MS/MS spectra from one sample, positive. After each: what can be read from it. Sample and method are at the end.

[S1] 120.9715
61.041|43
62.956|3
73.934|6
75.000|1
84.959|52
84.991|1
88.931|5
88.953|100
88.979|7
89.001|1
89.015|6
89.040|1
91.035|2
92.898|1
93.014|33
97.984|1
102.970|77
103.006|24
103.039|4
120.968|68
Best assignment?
Reads as inorganic or metal-containing ion. (p = 0.80). Eluted at 5.0 min.

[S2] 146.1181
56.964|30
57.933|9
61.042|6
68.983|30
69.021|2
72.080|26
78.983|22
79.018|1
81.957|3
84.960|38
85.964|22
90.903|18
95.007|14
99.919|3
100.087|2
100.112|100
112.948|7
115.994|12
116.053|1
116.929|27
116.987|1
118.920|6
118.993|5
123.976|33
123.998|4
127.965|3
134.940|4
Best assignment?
Ion formula C7H16NO2+; adduct and structure open. Some main peaks are unassigned, so the spectrum may be mixed. Eluted at 5.3 min.

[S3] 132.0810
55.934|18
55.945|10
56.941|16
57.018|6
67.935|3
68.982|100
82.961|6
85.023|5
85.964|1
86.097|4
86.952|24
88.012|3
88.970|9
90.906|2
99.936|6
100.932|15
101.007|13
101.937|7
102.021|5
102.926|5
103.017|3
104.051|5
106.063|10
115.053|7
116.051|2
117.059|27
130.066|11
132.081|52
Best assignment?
Ion formula C9H10N+; adduct and structure open. Some main peaks are unassigned, so the spectrum may be mixed. Eluted at 5.5 min.

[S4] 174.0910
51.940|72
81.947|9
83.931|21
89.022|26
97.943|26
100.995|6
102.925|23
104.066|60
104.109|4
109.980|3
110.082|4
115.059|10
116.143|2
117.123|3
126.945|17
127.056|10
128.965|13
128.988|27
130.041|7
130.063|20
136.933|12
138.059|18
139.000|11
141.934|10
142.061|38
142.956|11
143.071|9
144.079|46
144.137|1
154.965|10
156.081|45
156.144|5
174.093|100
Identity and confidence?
Tentative composition C11H12NO+. A better scan would help confirm this. Some main peaks are unassigned, so the spectrum may be mixed. Eluted at 5.6 min.

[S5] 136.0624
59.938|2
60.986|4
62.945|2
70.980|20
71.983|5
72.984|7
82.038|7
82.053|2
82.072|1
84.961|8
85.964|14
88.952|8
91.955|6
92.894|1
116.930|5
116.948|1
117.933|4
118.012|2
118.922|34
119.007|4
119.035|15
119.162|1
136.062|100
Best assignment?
Tentative composition C5H6N5+. Eluted at 5.8 min.

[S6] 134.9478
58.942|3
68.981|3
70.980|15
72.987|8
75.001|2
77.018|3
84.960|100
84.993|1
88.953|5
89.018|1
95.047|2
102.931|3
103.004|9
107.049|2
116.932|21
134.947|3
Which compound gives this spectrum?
Reads as inorganic or metal-containing ion. (p = 0.80). Eluted at 5.9 min.

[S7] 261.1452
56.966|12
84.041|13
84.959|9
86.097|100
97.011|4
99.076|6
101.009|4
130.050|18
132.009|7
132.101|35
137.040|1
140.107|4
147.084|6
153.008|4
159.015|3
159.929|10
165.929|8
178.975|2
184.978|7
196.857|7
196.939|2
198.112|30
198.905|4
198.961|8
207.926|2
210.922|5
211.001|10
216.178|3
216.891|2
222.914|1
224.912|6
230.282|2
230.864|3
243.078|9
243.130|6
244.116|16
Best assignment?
Tentatively gamma-Glutamylleucine, CC(C)CC(NC(=O)CCC(N)C(=O)O)C(=O)O or a related isomer (C11H20N2O5, [M+H]+). (p = 0.58). Eluted at 5.9 min.
Possible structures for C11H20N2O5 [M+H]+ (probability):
- gamma-Glutamylleucine, CC(C)CC(NC(=O)CCC(N)C(=O)O)C(=O)O: 0.34
- gamma-Glu-Ile, CCC(C)C(NC(=O)CCC(N)C(=O)O)C(=O)O: 0.30
- 2-[[(4S)-4-amino-4-carboxybutanoyl]amino]hexanoic acid, CCCCC(NC(=O)CCC(N)C(=O)O)C(=O)O: 0.04
- not listed: 0.32
Peak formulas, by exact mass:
- m/z 198.112 C10H16NO3+ (CH5NO2 lost)
- m/z 140.107 C8H14NO+
- m/z 132.101 C6H14NO2+
- m/z 130.050 C5H8NO3+
- m/z 86.097 C5H12N+

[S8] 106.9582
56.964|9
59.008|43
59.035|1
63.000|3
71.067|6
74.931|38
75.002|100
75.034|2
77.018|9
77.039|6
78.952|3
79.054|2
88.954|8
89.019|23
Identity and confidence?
Neutral losses: CH4O to 74.931. Eluted at 6.0 min.

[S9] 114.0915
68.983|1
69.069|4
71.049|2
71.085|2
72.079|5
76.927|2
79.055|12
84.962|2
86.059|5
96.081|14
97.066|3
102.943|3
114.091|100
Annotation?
Likely Caprolactam, OC1=NCCCCC1 (C6H11NO, [M+H]+). Likely class: Lactams. (p = 0.89). Eluted at 6.2 min.
Possible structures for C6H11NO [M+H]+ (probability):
- Caprolactam, OC1=NCCCCC1: 0.89
- not listed: 0.11
Peak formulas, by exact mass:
- m/z 114.091 C6H12NO+ (precursor)
- m/z 97.066 C6H9O+ (NH3 lost)
- m/z 96.081 C6H10N+ (H2O lost)
- m/z 86.059 C4H8NO+ (C2H4 lost)
- m/z 79.055 C6H7+ (H2O + NH3 lost)
- m/z 71.085 C5H11+ (HNCO lost)
- m/z 71.049 C4H7O+ (C2H5N lost)
- m/z 69.069 C5H9+ (CH3NO lost)

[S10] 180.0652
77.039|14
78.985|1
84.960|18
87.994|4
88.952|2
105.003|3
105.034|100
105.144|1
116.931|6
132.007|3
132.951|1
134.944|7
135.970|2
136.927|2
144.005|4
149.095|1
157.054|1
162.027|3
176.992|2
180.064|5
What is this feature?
Tentative composition C9H10NO3+. A better scan would help confirm this. (p = 0.90). Eluted at 6.4 min.
Peak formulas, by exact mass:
- m/z 180.064 C9H10NO3+ (precursor)
- m/z 105.034 C7H5O+ (C2H5NO2 lost)
- m/z 77.039 C6H5+

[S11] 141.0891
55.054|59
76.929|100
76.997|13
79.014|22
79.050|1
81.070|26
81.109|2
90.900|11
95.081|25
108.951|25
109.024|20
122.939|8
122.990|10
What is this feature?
Unknown. Eluted at 6.5 min.

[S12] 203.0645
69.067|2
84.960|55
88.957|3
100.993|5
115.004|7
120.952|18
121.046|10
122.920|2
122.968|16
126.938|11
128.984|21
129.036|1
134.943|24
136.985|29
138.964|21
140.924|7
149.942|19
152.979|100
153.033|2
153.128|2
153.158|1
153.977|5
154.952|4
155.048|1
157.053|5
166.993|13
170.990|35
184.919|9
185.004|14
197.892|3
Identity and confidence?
Probably not a sample metabolite as such: calcium adduct ion, CaC5H15N4S+. (p = 0.53). Eluted at 6.5 min.

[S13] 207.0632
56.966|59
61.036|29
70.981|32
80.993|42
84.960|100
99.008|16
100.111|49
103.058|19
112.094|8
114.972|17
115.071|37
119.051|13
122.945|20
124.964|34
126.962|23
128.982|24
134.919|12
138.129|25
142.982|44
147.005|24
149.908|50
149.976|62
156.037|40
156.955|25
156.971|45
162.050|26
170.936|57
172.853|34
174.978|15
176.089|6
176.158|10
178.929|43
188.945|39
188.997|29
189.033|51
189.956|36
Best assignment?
Tentative composition C9H12NaO4+. The call may need more than this one scan. Some main peaks are unassigned, so the spectrum may be mixed. Eluted at 6.7 min.

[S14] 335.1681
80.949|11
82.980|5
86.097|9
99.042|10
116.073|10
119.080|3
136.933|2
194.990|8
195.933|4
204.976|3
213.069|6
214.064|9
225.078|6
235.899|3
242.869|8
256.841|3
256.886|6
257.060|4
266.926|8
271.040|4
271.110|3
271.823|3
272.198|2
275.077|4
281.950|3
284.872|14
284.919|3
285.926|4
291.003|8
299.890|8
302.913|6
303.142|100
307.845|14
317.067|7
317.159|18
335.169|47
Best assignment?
Neutral losses: CH4O to 303.142. Eluted at 6.7 min.

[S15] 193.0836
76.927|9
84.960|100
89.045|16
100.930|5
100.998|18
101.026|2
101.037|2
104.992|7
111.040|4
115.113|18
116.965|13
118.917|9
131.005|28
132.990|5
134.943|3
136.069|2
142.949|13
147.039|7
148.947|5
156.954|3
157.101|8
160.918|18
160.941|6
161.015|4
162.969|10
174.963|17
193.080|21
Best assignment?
Not annotated. Eluted at 7.0 min.

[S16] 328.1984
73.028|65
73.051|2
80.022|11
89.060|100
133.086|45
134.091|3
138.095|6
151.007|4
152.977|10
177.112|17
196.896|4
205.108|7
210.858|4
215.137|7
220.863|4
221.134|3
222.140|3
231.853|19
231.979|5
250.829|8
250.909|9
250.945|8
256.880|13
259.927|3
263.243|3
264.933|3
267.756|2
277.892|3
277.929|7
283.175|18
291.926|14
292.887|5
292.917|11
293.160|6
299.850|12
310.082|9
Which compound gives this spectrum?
Likely O=COCCOCCOCCOCCOCCOCCO (C13H26O8, [M+NH4]+). A better scan would help confirm this. (p = 0.70). Eluted at 7.3 min.
Possible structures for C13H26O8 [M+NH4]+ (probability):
- O=COCCOCCOCCOCCOCCOCCO: 0.70
- not listed: 0.30
Peak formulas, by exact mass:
- m/z 293.160 C13H25O7+ (H2O + NH3 lost)
- m/z 283.175 C12H27O7+ (CH3NO lost)
- m/z 177.112 C8H17O4+
- m/z 133.086 C6H13O3+
- m/z 89.060 C4H9O2+
- m/z 73.028 C3H5O2+

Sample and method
Source: Mus musculus
MS platform: 6545 Q-TOF LC/MS
Treatment: untreated control
Health: healthy
Extract: chloroform-methanol-water (1:3:1)
Latitude and longitude as deposited: 40.00 N, 83.02 W
Material: bronchoalveolar lavage fluid
Title: Untargeted metabolomics of mice BALF (treatment of ARDS with EVs)
